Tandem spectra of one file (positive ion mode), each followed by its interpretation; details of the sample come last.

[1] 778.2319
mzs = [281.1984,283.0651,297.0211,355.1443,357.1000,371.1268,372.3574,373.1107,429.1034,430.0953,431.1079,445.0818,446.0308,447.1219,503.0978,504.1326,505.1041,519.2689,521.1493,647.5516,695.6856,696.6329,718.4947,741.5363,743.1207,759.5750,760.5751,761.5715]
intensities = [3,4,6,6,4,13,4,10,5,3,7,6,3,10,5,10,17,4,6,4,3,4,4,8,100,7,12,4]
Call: Likely siloxane background ion. A better scan would help confirm this. It comes off at 14.0 min.

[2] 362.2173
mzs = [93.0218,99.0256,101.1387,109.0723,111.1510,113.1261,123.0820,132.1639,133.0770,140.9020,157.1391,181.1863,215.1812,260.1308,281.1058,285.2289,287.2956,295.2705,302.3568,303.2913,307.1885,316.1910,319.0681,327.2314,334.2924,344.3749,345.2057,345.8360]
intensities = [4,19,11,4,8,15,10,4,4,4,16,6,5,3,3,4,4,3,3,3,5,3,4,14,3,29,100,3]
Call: The ion is C17H32NO7+. A better scan would help confirm this. It comes off at 14.1 min.

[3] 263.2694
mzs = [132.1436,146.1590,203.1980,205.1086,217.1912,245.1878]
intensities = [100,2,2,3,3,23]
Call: Best ion formula, uncertain: C14H35N2O2+. A better scan would help confirm this. Much of the strong signal is not assigned to this ion. It comes off at 14.1 min.

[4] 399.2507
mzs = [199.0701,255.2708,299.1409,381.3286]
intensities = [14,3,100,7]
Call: Best ion formula, uncertain: C18H40O7P+. Much of the strong signal is not assigned to this ion. It comes off at 14.2 min.

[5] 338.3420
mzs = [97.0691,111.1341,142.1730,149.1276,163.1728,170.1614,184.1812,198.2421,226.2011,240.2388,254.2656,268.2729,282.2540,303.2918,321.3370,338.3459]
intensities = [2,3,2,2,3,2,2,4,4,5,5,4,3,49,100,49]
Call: Best ion formula, uncertain: C22H44NO+. A better scan would help confirm this. It comes off at 14.2 min.

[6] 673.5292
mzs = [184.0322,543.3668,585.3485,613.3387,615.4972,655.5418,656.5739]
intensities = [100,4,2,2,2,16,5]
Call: Best ion formula, uncertain: C37H74N2O6P+. A better scan would help confirm this. It comes off at 14.2 min.

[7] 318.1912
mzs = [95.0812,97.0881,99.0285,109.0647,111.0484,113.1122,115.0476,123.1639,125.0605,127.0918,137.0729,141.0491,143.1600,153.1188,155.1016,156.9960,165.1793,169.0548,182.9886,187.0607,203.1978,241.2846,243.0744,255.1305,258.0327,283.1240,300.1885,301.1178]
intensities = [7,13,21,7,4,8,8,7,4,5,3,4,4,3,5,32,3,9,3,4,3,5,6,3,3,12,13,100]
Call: The ion is C15H28NO6+. A better scan would help confirm this. Much of the strong signal is not assigned to this ion. It comes off at 14.3 min.

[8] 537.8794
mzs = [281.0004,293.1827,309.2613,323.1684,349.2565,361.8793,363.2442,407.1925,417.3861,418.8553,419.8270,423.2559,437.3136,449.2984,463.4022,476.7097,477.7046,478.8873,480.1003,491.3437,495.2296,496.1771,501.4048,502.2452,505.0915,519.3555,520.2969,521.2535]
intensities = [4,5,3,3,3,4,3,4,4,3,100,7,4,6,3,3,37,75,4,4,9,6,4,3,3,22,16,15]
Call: Likely inorganic or metal-containing ion. A better scan would help confirm this. It comes off at 14.3 min.

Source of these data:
Mass spectrometer: LTQ Velos ETD
Run type: pooled QC
Method: LC-MS/MS lipidomics positive mode
Study: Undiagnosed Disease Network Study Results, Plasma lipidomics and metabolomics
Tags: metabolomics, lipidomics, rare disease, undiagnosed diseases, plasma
